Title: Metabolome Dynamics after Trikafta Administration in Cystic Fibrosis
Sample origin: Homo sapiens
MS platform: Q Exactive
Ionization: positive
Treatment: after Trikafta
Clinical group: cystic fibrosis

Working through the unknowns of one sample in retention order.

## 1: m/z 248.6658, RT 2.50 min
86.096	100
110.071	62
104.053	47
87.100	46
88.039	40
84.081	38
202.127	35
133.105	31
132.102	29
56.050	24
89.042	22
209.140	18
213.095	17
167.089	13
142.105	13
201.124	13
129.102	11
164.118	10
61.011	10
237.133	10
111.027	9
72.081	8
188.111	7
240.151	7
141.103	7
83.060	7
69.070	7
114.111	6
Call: Unassigned.

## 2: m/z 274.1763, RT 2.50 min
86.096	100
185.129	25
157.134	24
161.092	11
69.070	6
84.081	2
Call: C12H24N3O4+; most likely C12H23N3O4 as [M+H]+. No structure assigned.
Candidates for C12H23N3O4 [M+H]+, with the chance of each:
- Ile-Ala-Ala, CCC(C)C(N)C(=O)NC(C)C(=O)NC(C)C(=O)O, p=0.13
- Leu-Ala-Ala, CC(C)CC(N)C(=O)NC(C)C(=O)NC(C)C(=O)O, p=0.07
- Ala-Ile-Ala, CCC(C)C(NC(=O)C(C)N)C(=O)NC(C)C(=O)O, p=0.05
- Ala-Leu-Ala, CC(C)CC(NC(=O)C(C)N)C(=O)NC(C)C(=O)O, p=0.03
- something else, p=0.72
Assigned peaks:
- m/z 69.070 C5H9+
- m/z 86.096 C5H12N+
- m/z 157.134 C8H17N2O+
- m/z 161.092 C6H13N2O3+
- m/z 185.129 C9H17N2O2+ (loss of C3H7NO2)

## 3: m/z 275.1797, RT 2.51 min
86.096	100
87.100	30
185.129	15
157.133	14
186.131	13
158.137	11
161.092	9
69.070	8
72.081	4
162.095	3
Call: [M+H]+ of C12H23N3O4; a weak lead is Ala-Ala-Ile, CCC(C)C(NC(=O)C(C)NC(=O)C(C)N)C(=O)O or something close to it. Likely class: Polypeptides. The selected precursor is its M+1 isotope peak.

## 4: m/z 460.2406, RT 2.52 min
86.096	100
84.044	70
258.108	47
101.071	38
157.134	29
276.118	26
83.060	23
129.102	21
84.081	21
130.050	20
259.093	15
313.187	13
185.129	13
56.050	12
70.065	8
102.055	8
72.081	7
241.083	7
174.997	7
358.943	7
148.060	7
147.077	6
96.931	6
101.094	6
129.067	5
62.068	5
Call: C19H34N5O8+; most likely C19H33N5O8 as [M+H]+. No structure assigned.
Assigned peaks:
- m/z 56.050 C3H6N+
- m/z 70.065 C4H8N+
- m/z 72.081 C4H10N+
- m/z 83.060 C4H7N2+
- m/z 84.044 C4H6NO+
- m/z 84.081 C5H10N+
- m/z 86.096 C5H12N+
- m/z 101.071 C4H9N2O+
- m/z 102.055 C4H8NO2+
- m/z 129.067 C5H9N2O2+
- m/z 129.102 C6H13N2O+
- m/z 130.050 C5H8NO3+
- m/z 147.077 C5H11N2O3+
- m/z 148.060 C5H10NO4+
- m/z 157.134 C8H17N2O+
- m/z 185.129 C9H17N2O2+
- m/z 241.083 C10H13N2O5+
- m/z 258.108 C10H16N3O5+
- m/z 259.093 C10H15N2O6+
- m/z 276.118 C10H18N3O6+

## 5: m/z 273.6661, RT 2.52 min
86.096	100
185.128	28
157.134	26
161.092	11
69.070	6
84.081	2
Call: Low-mass fragments fit 69.070 C5H9+.

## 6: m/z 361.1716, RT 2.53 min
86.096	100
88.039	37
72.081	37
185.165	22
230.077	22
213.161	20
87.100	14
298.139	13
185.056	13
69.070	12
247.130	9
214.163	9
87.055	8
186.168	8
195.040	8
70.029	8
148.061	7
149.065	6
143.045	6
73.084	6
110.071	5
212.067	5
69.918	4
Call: C14H25N4O7+; most likely C14H24N4O7 as [M+H]+. No structure assigned.
Candidates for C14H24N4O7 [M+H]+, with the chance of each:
- Asn-Asp-Ile, CCC(C)C(NC(=O)C(CC(=O)O)NC(=O)C(N)CC(N)=O)C(=O)O, p=0.10
- something else, p=0.90
Assigned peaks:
- m/z 69.070 C5H9+
- m/z 70.029 C3H4NO+
- m/z 72.081 C4H10N+
- m/z 86.096 C5H12N+
- m/z 87.055 C3H7N2O+
- m/z 88.039 C3H6NO2+
- m/z 110.071 C5H8N3+
- m/z 143.045 C5H7N2O3+
- m/z 148.061 C5H10NO4+
- m/z 185.056 C7H9N2O4+
- m/z 185.165 C10H21N2O+
- m/z 195.040 C8H7N2O4+
- m/z 212.067 C8H10N3O4+
- m/z 213.161 C11H21N2O2+
- m/z 230.077 C8H12N3O5+
- m/z 247.130 C10H19N2O5+
- m/z 298.139 C13H20N3O5+ (loss of CH5NO2)

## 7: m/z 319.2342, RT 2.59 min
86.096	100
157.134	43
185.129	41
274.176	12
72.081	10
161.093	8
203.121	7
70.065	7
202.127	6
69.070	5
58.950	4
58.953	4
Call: Ion formula probably C14H31N4O4+.
Assigned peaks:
- m/z 69.070 C5H9+
- m/z 70.065 C4H8N+
- m/z 72.081 C4H10N+
- m/z 86.096 C5H12N+
- m/z 157.134 C8H17N2O+
- m/z 161.093 C6H13N2O3+
- m/z 185.129 C9H17N2O2+
- m/z 274.176 C12H24N3O4+ (loss of C2H7N)

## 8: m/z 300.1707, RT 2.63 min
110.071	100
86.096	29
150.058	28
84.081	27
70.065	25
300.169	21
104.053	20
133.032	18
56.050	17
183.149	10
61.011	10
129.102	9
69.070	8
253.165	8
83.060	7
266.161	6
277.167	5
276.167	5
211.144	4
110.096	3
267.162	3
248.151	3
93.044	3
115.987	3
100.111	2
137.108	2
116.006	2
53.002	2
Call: Low-mass fragments fit 129.102 C6H13N2O+, 110.071 C5H8N3+, 86.096 C5H12N+, 84.081 C5H10N+, 83.060 C4H7N2+, 70.065 C4H8N+, 69.070 C5H9+, 56.050 C3H6N+. Possible markers: 110.071 (histidine immonium), 86.096 (leucine or isoleucine immonium), 84.081 (lysine or pipecolate immonium). Candidate ion formulas, none certain: C17H22N3O2+, score 0.36.

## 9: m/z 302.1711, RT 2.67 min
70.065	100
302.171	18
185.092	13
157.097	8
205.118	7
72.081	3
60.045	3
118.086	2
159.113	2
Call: Likely Ser-Pro-Val, CC(C)C(NC(=O)C1CCCN1C(=O)C(N)CO)C(=O)O or a close isomer (C13H23N3O5, [M+H]+).
Candidates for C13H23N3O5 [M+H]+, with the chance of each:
- Ser-Pro-Val, CC(C)C(NC(=O)C1CCCN1C(=O)C(N)CO)C(=O)O, p=0.71
- something else, p=0.29
Assigned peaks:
- m/z 70.065 C4H8N+
- m/z 157.097 C7H13N2O2+
- m/z 185.092 C8H13N2O3+
- m/z 205.118 C8H17N2O4+ (loss of C5H7NO)
- m/z 302.171 C13H24N3O5+ precursor

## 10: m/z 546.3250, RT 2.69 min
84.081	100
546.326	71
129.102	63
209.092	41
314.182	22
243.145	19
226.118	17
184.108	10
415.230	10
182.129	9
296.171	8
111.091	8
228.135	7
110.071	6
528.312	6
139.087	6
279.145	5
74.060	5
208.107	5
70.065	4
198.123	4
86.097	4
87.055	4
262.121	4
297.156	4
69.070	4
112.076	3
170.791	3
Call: Ion formula probably C23H44N7O8+.
Assigned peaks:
- m/z 70.065 C4H8N+
- m/z 74.060 C3H8NO+
- m/z 84.081 C5H10N+
- m/z 86.097 C5H12N+
- m/z 110.071 C5H8N3+
- m/z 111.091 C6H11N2+
- m/z 129.102 C6H13N2O+
- m/z 139.087 C7H11N2O+
- m/z 182.129 C9H16N3O+
- m/z 184.108 C8H14N3O2+
- m/z 198.123 C9H16N3O2+
- m/z 209.092 C10H13N2O3+
- m/z 226.118 C10H16N3O3+
- m/z 228.135 C10H18N3O3+
- m/z 243.145 C10H19N4O3+
- m/z 415.230 C17H31N6O6+
- m/z 546.326 C23H44N7O8+ precursor

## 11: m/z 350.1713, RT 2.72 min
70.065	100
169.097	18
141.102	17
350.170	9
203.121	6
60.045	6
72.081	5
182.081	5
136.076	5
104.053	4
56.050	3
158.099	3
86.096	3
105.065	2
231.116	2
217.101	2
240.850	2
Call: Likely Ala-Pro-Tyr, CC(N)C(=O)N1CCCC1C(=O)NC(Cc1ccc(O)cc1)C(=O)O or a close isomer (C17H23N3O5, [M+H]+).
Candidates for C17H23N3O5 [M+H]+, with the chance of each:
- Ala-Pro-Tyr, CC(N)C(=O)N1CCCC1C(=O)NC(Cc1ccc(O)cc1)C(=O)O, p=0.71
- something else, p=0.29
Assigned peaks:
- m/z 60.045 C2H6NO+
- m/z 70.065 C4H8N+
- m/z 72.081 C4H10N+
- m/z 136.076 C8H10NO+
- m/z 141.102 C7H13N2O+
- m/z 169.097 C8H13N2O2+
- m/z 182.081 C9H12NO3+
- m/z 350.170 C17H24N3O5+ precursor

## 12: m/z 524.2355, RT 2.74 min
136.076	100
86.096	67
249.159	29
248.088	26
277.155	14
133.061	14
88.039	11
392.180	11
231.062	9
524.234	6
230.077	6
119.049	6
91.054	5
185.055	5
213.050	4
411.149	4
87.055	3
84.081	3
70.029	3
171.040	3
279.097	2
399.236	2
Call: C23H34N5O9+; most likely C23H33N5O9 as [M+H]+. No structure assigned. Likely class: Polypeptides.
Candidates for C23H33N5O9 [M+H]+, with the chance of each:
- CCC(C)C(N)C(=O)NC(Cc1ccc(O)cc1)C(=O)NC(CC(=O)O)C(=O)NC(CC(N)=O)C(=O)O (in silico), p=0.07
- CC(C)CC(N)C(=O)NC(Cc1ccc(O)cc1)C(=O)NC(CC(=O)O)C(=O)NC(CC(N)=O)C(=O)O (in silico), p=0.06
- something else, p=0.87
Assigned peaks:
- m/z 86.096 C5H12N+
- m/z 88.039 C3H6NO2+
- m/z 91.054 C7H7+
- m/z 119.049 C8H7O+
- m/z 133.061 C4H9N2O3+
- m/z 136.076 C8H10NO+
- m/z 185.055 C7H9N2O4+
- m/z 213.050 C8H9N2O5+
- m/z 230.077 C8H12N3O5+
- m/z 231.062 C8H11N2O6+
- m/z 248.088 C8H14N3O6+
- m/z 249.159 C14H21N2O2+
- m/z 277.155 C15H21N2O3+
- m/z 392.180 C16H28N2O9+•
- m/z 524.234 C23H34N5O9+ precursor

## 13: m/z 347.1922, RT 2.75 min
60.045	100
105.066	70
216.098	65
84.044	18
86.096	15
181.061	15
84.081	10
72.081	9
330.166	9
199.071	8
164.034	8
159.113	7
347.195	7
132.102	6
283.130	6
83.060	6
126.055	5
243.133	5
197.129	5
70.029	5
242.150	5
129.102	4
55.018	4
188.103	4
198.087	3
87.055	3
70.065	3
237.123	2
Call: C14H27N4O6+; most likely C14H26N4O6 as [M+H]+. No structure assigned.
Candidates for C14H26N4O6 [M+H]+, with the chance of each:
- Ser-Gln-Leu, CC(C)CC(NC(=O)C(CCC(N)=O)NC(=O)C(N)CO)C(=O)O, p=0.27
- Ser-Gln-Ile, CCC(C)C(NC(=O)C(CCC(N)=O)NC(=O)C(N)CO)C(=O)O, p=0.08
- something else, p=0.65
Assigned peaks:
- m/z 60.045 C2H6NO+
- m/z 70.029 C3H4NO+
- m/z 72.081 C4H10N+
- m/z 83.060 C4H7N2+
- m/z 84.044 C4H6NO+
- m/z 84.081 C5H10N+
- m/z 86.096 C5H12N+
- m/z 105.066 C3H9N2O2+
- m/z 126.055 C6H8NO2+
- m/z 129.102 C6H13N2O+
- m/z 132.102 C6H14NO2+
- m/z 159.113 C7H15N2O2+
- m/z 164.034 C8H6NO3+
- m/z 181.061 C8H9N2O3+
- m/z 197.129 C10H17N2O2+
- m/z 199.071 C8H11N2O4+
- m/z 216.098 C8H14N3O4+
- m/z 242.150 C11H20N3O3+
- m/z 243.133 C11H19N2O4+
- m/z 283.130 C13H19N2O5+ (loss of CH8N2O)
- m/z 330.166 C14H24N3O6+ (loss of NH3)
- m/z 347.195 C14H27N4O6+ precursor

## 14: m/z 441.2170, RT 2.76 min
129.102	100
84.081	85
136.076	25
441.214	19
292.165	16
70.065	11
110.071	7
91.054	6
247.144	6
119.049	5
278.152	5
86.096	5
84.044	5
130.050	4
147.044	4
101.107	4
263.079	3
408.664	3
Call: [M+H]+ of C20H32N4O5S; a weak lead is Tyr-Lys-Met, CSCCC(NC(=O)C(CCCCN)NC(=O)C(N)Cc1ccc(O)cc1)C(=O)O or something close to it.
Candidates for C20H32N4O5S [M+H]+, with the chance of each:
- Tyr-Lys-Met, CSCCC(NC(=O)C(CCCCN)NC(=O)C(N)Cc1ccc(O)cc1)C(=O)O, p=0.62
- something else, p=0.38
Assigned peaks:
- m/z 70.065 C4H8N+
- m/z 84.044 C4H6NO+
- m/z 84.081 C5H10N+
- m/z 86.096 C5H12N+
- m/z 91.054 C7H7+
- m/z 110.071 C5H8N3+
- m/z 119.049 C8H7O+
- m/z 129.102 C6H13N2O+
- m/z 130.050 C5H8NO3+
- m/z 136.076 C8H10NO+
- m/z 247.144 C14H19N2O2+
- m/z 292.165 C15H22N3O3+
- m/z 441.214 C20H33N4O5S+ precursor

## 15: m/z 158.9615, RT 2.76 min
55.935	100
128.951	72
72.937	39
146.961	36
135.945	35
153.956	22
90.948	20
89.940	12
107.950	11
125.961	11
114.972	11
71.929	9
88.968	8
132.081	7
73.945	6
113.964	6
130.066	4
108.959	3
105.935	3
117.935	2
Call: Reads as inorganic or metal-containing ion.

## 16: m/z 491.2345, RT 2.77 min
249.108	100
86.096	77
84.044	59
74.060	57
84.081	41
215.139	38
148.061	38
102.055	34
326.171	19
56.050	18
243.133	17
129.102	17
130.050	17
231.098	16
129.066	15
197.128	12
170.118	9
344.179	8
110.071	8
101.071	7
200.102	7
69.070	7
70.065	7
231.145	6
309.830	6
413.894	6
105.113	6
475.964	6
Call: Ion formula probably C20H35N4O10+.
Assigned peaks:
- m/z 56.050 C3H6N+
- m/z 69.070 C5H9+
- m/z 70.065 C4H8N+
- m/z 74.060 C3H8NO+
- m/z 84.044 C4H6NO+
- m/z 84.081 C5H10N+
- m/z 86.096 C5H12N+
- m/z 101.071 C4H9N2O+
- m/z 102.055 C4H8NO2+
- m/z 110.071 C5H8N3+
- m/z 129.066 C5H9N2O2+
- m/z 129.102 C6H13N2O+
- m/z 130.050 C5H8NO3+
- m/z 148.061 C5H10NO4+
- m/z 170.118 C9H16NO2+
- m/z 197.128 C10H17N2O2+
- m/z 200.102 C8H14N3O3+
- m/z 215.139 C10H19N2O3+
- m/z 231.098 C9H15N2O5+
- m/z 231.145 C9H19N4O3+
- m/z 249.108 C9H17N2O6+
- m/z 326.171 C15H24N3O5+

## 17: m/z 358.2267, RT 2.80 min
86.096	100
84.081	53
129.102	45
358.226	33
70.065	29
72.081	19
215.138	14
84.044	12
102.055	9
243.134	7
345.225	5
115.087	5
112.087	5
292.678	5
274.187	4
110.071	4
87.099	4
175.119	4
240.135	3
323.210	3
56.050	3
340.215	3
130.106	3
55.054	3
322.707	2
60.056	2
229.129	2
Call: Low-mass fragments fit 129.102 C6H13N2O+, 115.087 C5H11N2O+, 112.087 C5H10N3+, 102.055 C4H8NO2+, 86.096 C5H12N+, 84.081 C5H10N+, 84.044 C4H6NO+, 72.081 C4H10N+, 70.065 C4H8N+. Possible markers: 86.096 (leucine or isoleucine immonium), 84.081 (lysine or pipecolate immonium), 70.065 (proline immonium).

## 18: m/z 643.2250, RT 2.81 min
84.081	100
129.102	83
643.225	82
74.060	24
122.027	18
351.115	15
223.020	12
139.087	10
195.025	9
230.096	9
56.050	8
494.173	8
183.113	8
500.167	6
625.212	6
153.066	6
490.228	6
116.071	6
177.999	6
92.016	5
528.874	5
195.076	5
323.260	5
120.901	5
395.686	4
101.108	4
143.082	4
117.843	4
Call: Low-mass fragments fit 153.066 C7H9N2O2+, 139.087 C7H11N2O+, 129.102 C6H13N2O+, 116.071 C5H10NO2+, 84.081 C5H10N+, 74.060 C3H8NO+, 56.050 C3H6N+. Possible markers: 84.081 (lysine or pipecolate immonium).

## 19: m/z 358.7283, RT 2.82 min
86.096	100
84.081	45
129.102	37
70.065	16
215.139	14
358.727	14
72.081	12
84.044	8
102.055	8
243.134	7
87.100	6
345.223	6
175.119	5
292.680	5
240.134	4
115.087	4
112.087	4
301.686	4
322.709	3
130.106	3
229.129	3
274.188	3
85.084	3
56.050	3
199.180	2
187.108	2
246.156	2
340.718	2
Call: Low-mass fragments fit 129.102 C6H13N2O+, 102.055 C4H8NO2+, 86.096 C5H12N+, 84.081 C5H10N+, 84.044 C4H6NO+, 72.081 C4H10N+, 70.065 C4H8N+. Possible markers: 86.096 (leucine or isoleucine immonium), 84.081 (lysine or pipecolate immonium), 70.065 (proline immonium).
